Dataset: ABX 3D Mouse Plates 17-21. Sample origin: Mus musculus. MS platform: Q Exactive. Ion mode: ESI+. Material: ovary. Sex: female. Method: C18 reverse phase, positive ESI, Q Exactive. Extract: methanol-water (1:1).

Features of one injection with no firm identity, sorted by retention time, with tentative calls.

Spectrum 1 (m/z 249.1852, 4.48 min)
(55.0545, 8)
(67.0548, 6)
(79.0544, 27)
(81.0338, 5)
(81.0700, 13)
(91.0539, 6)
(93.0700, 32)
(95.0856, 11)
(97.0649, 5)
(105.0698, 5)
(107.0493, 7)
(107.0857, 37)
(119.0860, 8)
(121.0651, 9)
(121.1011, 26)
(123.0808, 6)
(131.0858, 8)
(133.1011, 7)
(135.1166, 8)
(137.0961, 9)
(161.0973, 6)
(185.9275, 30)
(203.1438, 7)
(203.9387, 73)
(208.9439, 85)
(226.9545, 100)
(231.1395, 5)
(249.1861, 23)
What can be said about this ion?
Ion formula probably C16H25O2+. Some main peaks are unassigned, so the spectrum may be mixed.

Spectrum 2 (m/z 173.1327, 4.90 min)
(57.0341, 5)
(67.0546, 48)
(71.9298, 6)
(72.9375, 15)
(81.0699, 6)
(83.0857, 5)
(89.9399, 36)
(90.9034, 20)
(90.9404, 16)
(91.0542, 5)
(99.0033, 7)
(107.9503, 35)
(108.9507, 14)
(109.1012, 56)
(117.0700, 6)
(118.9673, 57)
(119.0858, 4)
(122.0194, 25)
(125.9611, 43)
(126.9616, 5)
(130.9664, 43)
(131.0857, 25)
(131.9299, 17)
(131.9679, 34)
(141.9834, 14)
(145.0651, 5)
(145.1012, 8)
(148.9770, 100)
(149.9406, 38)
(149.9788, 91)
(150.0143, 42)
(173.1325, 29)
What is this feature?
Ion formula probably C13H17+. The call may need more than this one scan. Some main peaks are unassigned, so the spectrum may be mixed.

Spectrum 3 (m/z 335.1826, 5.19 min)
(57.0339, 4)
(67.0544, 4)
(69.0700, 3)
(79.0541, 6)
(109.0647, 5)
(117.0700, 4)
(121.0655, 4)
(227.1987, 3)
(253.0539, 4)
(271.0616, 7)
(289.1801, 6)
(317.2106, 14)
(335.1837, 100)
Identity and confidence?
Ion formula probably C17H28NaO5+. Another ion of the same compound would help confirm this.

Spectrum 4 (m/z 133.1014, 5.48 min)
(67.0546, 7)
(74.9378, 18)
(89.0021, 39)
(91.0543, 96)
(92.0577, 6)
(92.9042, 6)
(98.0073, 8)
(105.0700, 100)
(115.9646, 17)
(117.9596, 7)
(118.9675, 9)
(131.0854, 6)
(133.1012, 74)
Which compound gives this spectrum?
Likely formula C10H14O ([M+H-H2O]+, ion C10H13+). A better scan would help confirm this.
Structure candidates for C10H14O [M+H-H2O]+, most likely first: 4-tert-Butylphenol, CC(C)(C)c1ccc(O)cc1 (0.12) | p-Cymen-8-ol, Cc1ccc(C(C)(C)O)cc1 (0.04) | Cuminyl alcohol, CC(C)c1ccc(CO)cc1 (0.03) | none of these (0.81)
Peaks: 67.0546 = C5H7+ loss of C5H6 | 91.0543 = C7H7+ loss of C3H6 | 105.0700 = C8H9+ loss of C2H4 | 133.1012 = C10H13+ (precursor)

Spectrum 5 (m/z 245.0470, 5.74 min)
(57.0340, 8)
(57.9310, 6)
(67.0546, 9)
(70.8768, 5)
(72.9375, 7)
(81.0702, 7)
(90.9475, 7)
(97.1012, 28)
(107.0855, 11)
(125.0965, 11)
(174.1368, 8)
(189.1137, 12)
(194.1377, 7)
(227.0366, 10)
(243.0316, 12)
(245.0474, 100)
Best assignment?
Neutral losses: H2O to 227.0366. Fragments with one fitting formula: 125.0965 C8H13O+, 107.0855 C8H11+, 81.0702 C6H9+, 67.0546 C5H7+, 57.0340 C3H5O+. No confident formula. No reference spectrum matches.

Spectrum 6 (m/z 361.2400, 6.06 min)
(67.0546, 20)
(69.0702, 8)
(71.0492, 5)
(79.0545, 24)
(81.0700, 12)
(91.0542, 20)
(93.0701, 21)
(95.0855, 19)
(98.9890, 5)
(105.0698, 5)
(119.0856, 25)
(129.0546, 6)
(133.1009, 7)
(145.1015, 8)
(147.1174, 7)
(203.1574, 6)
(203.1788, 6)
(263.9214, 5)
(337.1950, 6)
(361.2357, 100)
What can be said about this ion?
Fragments with one fitting formula: 147.1174 C11H15+, 145.1015 C11H13+, 133.1009 C10H13+, 129.0546 C6H9O3+, 119.0856 C9H11+, 105.0698 C8H9+, 95.0855 C7H11+, 93.0701 C7H9+, 91.0542 C7H7+, 81.0700 C6H9+, 79.0545 C6H7+, 71.0492 C4H7O+, 69.0702 C5H9+, 67.0546 C5H7+. Possible markers: 91.0542 (benzyl or tropylium). Ranked ion formulas (unconfirmed): C19H37O4S+ (score 0.10, explains 80%). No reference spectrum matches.

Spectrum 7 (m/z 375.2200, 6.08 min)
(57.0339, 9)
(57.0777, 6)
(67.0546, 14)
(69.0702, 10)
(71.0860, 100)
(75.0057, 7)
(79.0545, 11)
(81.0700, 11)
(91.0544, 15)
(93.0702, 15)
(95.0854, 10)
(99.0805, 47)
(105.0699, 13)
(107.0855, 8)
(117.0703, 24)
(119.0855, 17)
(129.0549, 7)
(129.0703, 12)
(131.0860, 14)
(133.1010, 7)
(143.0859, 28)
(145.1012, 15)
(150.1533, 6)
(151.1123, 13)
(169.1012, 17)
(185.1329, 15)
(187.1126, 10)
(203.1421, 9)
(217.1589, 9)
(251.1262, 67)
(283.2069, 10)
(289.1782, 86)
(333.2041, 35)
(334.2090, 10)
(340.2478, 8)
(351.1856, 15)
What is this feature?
Fragments with one fitting formula: 169.1012 C13H13+, 151.1123 C10H15O+, 145.1012 C11H13+, 143.0859 C11H11+, 133.1010 C10H13+, 131.0860 C10H11+, 129.0703 C10H9+, 129.0549 C6H9O3+, 119.0855 C9H11+, 117.0703 C9H9+, 107.0855 C8H11+, 105.0699 C8H9+, 99.0805 C6H11O+, 95.0854 C7H11+, 93.0702 C7H9+, 91.0544 C7H7+, 81.0700 C6H9+, 79.0545 C6H7+, 71.0860 C5H11+, 69.0702 C5H9+, 67.0546 C5H7+, 57.0339 C3H5O+. No confident formula. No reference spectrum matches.

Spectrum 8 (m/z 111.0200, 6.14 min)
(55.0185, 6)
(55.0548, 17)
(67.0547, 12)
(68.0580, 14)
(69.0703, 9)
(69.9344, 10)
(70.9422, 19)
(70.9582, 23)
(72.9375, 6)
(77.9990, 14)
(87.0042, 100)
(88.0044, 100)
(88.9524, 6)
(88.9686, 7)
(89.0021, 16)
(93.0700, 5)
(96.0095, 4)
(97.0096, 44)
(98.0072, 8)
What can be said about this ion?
Fragments with one fitting formula: 55.0185 C3H3O+. No confident formula. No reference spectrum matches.

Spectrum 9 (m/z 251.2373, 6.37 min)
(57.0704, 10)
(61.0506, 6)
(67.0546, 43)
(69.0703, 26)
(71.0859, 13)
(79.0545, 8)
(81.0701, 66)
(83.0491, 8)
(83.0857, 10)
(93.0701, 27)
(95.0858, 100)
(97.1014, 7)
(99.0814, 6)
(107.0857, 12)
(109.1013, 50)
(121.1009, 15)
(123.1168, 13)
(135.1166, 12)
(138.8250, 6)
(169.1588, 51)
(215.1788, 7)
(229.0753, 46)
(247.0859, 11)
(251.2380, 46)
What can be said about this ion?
Likely formula C17H30O ([M+H]+, ion C17H31O+). Class: Organooxygen compounds.
Structure candidates for C17H30O [M+H]+, most likely first: CCCCCCCCC(=O)C=CC1CCCCC1 (in silico) (0.11) | none of these (0.89)
Peaks: 57.0704 = C4H9+ loss of C13H22O | 67.0546 = C5H7+ loss of C12H24O | 69.0703 = C5H9+ loss of C12H22O | 71.0859 = C5H11+ loss of C12H20O | 79.0545 = C6H7+ loss of C11H24O | 81.0701 = C6H9+ loss of C11H22O | 83.0491 = C5H7O+ loss of C12H24 | 83.0857 = C6H11+ loss of C11H20O | 93.0701 = C7H9+ loss of C10H22O | 95.0858 = C7H11+ loss of C10H20O | 97.1014 = C7H13+ loss of C10H18O | 99.0814 = C6H11O+ loss of C11H20 | 107.0857 = C8H11+ loss of C9H20O | 109.1013 = C8H13+ loss of C9H18O | 121.1009 = C9H13+ loss of C8H18O | 123.1168 = C9H15+ loss of C8H16O | 135.1166 = C10H15+ loss of C7H16O | 169.1588 = C11H21O+ loss of C6H10 | 251.2380 = C17H31O+ (precursor)

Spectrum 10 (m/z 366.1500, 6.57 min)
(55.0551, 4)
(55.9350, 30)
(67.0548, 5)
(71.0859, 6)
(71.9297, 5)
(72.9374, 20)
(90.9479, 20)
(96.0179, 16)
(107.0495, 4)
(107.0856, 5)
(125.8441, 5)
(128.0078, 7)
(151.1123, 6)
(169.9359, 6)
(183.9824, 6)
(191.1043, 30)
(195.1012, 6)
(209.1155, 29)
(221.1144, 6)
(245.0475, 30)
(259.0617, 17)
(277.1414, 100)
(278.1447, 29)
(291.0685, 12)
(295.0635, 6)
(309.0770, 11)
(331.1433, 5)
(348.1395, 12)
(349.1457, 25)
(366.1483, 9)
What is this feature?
Neutral losses: H2O to 348.1395. Fragments with one fitting formula: 151.1123 C10H15O+, 107.0856 C8H11+, 71.0859 C5H11+, 67.0548 C5H7+. No confident formula. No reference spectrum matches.

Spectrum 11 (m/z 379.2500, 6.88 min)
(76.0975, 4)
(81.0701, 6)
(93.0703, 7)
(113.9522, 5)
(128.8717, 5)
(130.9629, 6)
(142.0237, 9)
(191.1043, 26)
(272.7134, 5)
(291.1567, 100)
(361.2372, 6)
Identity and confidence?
Fragments with one fitting formula: 93.0703 C7H9+, 81.0701 C6H9+. No confident formula. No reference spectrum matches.

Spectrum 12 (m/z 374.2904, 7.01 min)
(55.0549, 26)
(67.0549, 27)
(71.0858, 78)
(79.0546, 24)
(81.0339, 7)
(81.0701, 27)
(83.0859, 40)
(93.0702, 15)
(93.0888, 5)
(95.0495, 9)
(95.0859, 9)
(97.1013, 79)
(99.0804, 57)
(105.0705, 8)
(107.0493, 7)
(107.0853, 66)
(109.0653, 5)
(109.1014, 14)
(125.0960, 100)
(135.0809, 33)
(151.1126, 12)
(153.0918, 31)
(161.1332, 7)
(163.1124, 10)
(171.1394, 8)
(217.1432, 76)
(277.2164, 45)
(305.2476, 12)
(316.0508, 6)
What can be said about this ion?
Likely formula C20H36O5 ([M+NH4]+, ion C20H40NO5+).
Peaks: 55.0549 = C4H7+ | 67.0549 = C5H7+ | 71.0858 = C5H11+ | 79.0546 = C6H7+ | 81.0339 = C5H5O+ | 81.0701 = C6H9+ | 83.0859 = C6H11+ | 93.0702 = C7H9+ | 95.0495 = C6H7O+ | 95.0859 = C7H11+ | 97.1013 = C7H13+ | 99.0804 = C6H11O+ | 105.0705 = C8H9+ | 107.0493 = C7H7O+ | 107.0853 = C8H11+ | 109.0653 = C7H9O+ | 109.1014 = C8H13+ | 125.0960 = C8H13O+ | 135.0809 = C9H11O+ | 151.1126 = C10H15O+ | 153.0918 = C9H13O2+ | 161.1332 = C12H17+ | 163.1124 = C11H15O+ | 217.1432 = C11H21O4+ loss of C9H19NO | 277.2164 = C18H29O2+ loss of C2H11NO3

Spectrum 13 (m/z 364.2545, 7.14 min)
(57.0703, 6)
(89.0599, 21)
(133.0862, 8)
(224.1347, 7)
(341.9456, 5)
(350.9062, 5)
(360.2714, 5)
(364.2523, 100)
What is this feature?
Fragments with one fitting formula: 133.0862 C6H13O3+, 89.0599 C4H9O2+, 57.0703 C4H9+. Possible markers: 133.0862 (polyethylene glycol unit), 89.0599 (polyethylene glycol unit). No confident formula. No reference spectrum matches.

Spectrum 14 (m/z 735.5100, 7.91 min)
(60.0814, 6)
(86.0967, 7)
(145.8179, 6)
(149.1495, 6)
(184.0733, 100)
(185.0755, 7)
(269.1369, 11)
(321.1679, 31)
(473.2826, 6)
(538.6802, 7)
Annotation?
Fragments with one fitting formula: 86.0967 C5H12N+, 60.0814 C3H10N+. No confident formula. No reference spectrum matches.
